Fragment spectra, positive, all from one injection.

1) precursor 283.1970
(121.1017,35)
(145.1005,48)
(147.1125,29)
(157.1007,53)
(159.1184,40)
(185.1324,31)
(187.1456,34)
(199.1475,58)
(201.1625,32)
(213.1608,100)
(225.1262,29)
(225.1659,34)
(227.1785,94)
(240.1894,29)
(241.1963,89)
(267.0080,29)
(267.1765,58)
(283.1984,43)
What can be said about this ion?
Fragments with one fitting formula: 147.1125 C6H15N2O2+. Observed at 6.2 min.

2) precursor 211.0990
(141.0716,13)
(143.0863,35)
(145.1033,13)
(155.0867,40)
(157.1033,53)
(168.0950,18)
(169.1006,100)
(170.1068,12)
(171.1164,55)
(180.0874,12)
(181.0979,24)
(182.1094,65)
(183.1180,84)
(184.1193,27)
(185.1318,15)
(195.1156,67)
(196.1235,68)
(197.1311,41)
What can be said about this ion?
Fragments with one fitting formula: 143.0863 C11H11+. Observed at 6.2 min.

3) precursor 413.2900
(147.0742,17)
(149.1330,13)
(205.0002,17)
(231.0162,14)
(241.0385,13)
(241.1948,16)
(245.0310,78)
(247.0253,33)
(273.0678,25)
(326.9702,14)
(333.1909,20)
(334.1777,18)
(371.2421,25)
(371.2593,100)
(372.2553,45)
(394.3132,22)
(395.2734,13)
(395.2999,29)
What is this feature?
Losses from the precursor: C3H6 to 371.2421. Fragments with one fitting formula: 149.1330 C11H17+. Observed at 6.3 min.

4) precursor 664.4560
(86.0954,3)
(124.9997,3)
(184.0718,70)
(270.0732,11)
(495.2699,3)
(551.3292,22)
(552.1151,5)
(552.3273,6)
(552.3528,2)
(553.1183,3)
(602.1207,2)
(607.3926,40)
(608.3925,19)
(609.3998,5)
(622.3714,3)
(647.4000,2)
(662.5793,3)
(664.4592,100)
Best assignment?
Ion formula probably C34H67NO9P+. Observed at 6.3 min.

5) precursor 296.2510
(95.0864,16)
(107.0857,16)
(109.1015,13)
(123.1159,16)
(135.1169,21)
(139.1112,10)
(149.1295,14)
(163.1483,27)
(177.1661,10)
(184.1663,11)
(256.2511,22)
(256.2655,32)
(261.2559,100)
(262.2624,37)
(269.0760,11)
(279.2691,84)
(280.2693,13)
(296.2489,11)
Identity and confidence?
Losses from the precursor: H2S to 262.2624. Fragments with one fitting formula: 95.0864 C7H11+. Observed at 6.3 min.

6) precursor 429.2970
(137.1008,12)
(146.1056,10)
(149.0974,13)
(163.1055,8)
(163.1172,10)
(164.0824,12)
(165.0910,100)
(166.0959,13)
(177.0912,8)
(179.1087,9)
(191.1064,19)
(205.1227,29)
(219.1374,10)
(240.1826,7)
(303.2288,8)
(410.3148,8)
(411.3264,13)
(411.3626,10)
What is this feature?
Formula candidates: C22H41N2O6+ (score 0.19, explains 49%). Observed at 6.3 min.

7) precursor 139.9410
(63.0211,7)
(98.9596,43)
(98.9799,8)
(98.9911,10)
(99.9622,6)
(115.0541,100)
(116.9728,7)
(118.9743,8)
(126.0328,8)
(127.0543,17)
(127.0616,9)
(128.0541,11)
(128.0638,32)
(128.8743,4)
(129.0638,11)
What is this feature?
No confident match or formula. Observed at 6.3 min.

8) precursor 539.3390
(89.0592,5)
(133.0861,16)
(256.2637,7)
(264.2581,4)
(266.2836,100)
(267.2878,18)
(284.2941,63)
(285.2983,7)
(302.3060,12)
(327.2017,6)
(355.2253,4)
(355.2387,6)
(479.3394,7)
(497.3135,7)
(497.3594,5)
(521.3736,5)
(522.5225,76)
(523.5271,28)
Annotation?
Fragments with one fitting formula: 133.0861 C6H13O3+, 89.0592 C4H9O2+. Observed at 6.3 min.

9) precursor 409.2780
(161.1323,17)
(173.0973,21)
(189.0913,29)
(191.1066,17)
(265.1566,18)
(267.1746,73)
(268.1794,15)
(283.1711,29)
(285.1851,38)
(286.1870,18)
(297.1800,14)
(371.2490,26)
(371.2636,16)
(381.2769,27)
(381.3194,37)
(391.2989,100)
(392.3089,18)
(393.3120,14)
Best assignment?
Fragments with one fitting formula: 161.1323 C12H17+. Observed at 6.4 min.

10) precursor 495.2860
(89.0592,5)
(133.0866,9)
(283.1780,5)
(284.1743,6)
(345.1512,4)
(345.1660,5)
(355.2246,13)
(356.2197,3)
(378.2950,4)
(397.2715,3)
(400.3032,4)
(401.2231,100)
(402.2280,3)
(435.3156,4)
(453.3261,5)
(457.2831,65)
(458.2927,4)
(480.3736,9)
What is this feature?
Fragments with one fitting formula: 133.0866 C6H13O3+, 89.0592 C4H9O2+. Observed at 6.5 min.

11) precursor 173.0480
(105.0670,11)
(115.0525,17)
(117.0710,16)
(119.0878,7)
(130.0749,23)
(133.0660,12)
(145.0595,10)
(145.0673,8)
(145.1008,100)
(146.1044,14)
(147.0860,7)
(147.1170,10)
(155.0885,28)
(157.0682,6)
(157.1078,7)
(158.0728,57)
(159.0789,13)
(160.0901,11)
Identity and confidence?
No confident match or formula. Observed at 6.5 min.

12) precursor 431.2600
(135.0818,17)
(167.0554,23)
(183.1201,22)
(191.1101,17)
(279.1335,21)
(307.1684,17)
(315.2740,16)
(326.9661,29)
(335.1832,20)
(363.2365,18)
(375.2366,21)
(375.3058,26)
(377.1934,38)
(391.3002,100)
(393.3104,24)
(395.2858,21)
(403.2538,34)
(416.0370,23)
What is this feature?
No confident match or formula. Observed at 6.5 min.

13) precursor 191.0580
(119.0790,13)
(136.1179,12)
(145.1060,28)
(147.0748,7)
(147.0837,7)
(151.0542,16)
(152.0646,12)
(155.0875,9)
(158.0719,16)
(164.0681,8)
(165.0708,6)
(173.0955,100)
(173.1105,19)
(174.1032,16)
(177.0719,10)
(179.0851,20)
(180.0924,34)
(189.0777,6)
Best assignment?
Unknown. Observed at 6.5 min.

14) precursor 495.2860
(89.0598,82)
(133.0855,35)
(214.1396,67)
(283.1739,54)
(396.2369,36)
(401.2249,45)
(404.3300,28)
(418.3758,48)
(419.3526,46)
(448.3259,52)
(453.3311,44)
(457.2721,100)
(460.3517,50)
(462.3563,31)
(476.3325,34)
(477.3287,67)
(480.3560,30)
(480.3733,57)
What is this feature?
Fragments with one fitting formula: 89.0598 C4H9O2+. Observed at 6.5 min.

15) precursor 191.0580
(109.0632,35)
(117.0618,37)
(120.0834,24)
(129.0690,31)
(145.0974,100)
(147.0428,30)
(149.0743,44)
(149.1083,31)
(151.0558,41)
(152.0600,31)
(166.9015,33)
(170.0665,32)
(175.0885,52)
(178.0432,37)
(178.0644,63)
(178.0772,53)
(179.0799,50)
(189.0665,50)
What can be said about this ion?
No confident match or formula. Observed at 6.5 min.

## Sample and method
Organism or sample type: Lecanicillium psalliotae
Acquired on: Xevo TQ MS
Study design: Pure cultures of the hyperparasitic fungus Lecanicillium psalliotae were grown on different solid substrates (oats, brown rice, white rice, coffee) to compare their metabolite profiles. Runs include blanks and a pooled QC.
This injection: medium: brown rice; strain: H35
Title: L psaliote H35 pure compared on three substrates
Repository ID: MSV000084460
